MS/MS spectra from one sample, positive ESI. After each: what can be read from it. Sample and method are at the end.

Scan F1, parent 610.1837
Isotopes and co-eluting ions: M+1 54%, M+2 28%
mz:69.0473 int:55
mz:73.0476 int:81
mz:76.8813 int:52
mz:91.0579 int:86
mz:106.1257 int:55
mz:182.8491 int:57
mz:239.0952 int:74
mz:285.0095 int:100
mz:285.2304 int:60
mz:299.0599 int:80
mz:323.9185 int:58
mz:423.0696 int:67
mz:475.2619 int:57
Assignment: Reads as siloxane background ion. A better scan would help confirm this. It comes off at 1.6 min. Collision energy 30.

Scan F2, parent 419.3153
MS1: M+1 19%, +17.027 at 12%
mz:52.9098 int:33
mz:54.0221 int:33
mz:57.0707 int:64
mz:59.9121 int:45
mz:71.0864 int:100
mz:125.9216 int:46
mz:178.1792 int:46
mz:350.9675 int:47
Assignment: Best ion formula, uncertain: C26H43O4+. Much of the strong signal is not assigned to this ion. It comes off at 1.6 min. Collision energy 30.

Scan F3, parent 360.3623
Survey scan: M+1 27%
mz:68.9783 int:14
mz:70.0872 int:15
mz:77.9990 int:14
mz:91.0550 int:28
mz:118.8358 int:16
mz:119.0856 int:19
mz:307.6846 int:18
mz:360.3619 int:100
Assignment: The ion is C25H46N+. It comes off at 1.7 min. Collision energy 30.

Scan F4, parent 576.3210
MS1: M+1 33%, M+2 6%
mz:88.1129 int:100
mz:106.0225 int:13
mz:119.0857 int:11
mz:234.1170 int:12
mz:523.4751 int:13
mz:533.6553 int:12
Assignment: No confident formula. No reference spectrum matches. It comes off at 1.7 min. Collision energy 30.

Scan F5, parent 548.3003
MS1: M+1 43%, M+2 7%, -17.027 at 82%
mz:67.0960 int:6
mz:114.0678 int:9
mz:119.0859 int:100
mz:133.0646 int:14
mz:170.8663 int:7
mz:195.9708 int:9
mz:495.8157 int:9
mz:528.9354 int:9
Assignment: Formula candidates: C28H47NNaO6S+ (64% of fragment height). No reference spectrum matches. It comes off at 1.7 min. Collision energy 30.

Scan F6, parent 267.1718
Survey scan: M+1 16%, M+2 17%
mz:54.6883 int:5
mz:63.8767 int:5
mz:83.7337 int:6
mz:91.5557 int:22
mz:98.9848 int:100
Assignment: The ion is C12H28O4P+. A better scan would help confirm this. It comes off at 1.7 min. Collision energy 30.
Peak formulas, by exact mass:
- m/z 98.9848 H4O4P+
Ranked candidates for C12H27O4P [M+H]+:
- Tributyl phosphate, CCCCOP(=O)(OCCCC)OCCCC (31%)
- Triisobutyl phosphate, CC(C)COP(=O)(OCC(C)C)OCC(C)C (5%)
- other (64%)

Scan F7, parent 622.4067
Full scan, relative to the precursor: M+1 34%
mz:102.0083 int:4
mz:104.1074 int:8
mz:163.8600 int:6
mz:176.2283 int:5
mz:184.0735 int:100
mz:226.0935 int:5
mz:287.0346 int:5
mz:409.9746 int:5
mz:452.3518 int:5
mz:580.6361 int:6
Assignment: Probably PC 23:1;O, C31H60NO9P, as [M+H]+. It comes off at 1.8 min. Collision energy 30.
Peak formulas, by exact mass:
- m/z 104.1074 C5H14NO+
- m/z 184.0735 C5H15NO4P+
- m/z 452.3518 C23H51NO5P+

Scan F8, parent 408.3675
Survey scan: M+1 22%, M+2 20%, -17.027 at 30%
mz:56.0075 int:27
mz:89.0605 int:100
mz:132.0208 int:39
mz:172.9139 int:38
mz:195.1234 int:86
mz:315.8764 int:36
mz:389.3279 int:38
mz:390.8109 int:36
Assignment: Best ion formula, uncertain: C22H50NO5+. A better scan would help confirm this. It comes off at 1.8 min. Collision energy 30.

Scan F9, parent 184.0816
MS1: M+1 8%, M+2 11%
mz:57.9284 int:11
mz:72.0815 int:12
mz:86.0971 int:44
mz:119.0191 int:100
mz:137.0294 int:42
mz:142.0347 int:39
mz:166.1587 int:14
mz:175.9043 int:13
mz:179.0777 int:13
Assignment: Losses from the precursor: C3H6 to 142.0347. No confident formula. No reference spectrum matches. It comes off at 1.8 min. Collision energy 30.

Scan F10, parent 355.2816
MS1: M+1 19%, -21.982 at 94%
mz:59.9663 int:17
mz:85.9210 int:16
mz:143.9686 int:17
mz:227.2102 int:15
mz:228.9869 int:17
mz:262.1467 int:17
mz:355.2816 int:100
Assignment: The ion is C19H40NaO4+. This ion alone may not settle the call. It comes off at 1.8 min. Collision energy 30.

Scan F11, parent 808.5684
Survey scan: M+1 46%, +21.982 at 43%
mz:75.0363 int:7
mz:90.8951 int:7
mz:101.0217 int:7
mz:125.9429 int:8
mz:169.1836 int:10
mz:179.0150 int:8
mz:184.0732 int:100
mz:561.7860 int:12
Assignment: Best ion formula, uncertain: C42H83NO11P+. It comes off at 1.8 min. Collision energy 30.
Peak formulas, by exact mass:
- m/z 184.0732 C9H12O4+•

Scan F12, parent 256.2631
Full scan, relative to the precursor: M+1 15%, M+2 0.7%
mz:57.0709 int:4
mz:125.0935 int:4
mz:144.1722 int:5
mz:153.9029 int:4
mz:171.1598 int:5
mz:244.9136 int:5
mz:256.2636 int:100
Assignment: The ion is C16H34NO+. A better scan would help confirm this. It comes off at 1.9 min. Collision energy 30.

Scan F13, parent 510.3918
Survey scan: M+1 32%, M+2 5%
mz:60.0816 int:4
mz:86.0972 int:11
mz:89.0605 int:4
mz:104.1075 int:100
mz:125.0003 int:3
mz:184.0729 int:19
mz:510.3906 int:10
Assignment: Likely formula C26H56NO6P ([M+H]+, ion C26H57NO6P+). It comes off at 1.9 min. Collision energy 30.
Peak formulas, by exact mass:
- m/z 86.0972 C5H12N+
- m/z 104.1075 C5H14NO+
- m/z 510.3906 precursor

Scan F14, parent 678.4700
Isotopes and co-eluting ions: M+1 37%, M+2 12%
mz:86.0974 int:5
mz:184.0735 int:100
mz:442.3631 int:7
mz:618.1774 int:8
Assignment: Best ion formula, uncertain: C35H69NO9P+. Class: Glycerophospholipids. It comes off at 1.9 min. Collision energy 30.
Peak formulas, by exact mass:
- m/z 86.0974 C5H12N+
- m/z 184.0735 C5H15NO4P+

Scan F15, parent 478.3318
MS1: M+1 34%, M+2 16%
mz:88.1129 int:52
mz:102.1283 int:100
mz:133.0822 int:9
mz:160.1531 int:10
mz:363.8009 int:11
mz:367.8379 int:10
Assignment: Best ion formula, uncertain: C31H44NO3+. Possibly formed in the source. It comes off at 1.9 min. Collision energy 30.
Peak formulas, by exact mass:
- m/z 88.1129 C5H14N+
- m/z 102.1283 C6H16N+

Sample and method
Source: Homo sapiens
Acquired on: Thermo Q Exactive Orbitrap
Run details: clinical group: MSUD after liver transplant; material: whole blood; extract: methanol; method: reversed-phase C18, positive mode; chromatography: Reversed phase; Phenomenex Kinetex C18 (30 x 2.1mm,1.7um); disease state: MSUD with transplant
Project: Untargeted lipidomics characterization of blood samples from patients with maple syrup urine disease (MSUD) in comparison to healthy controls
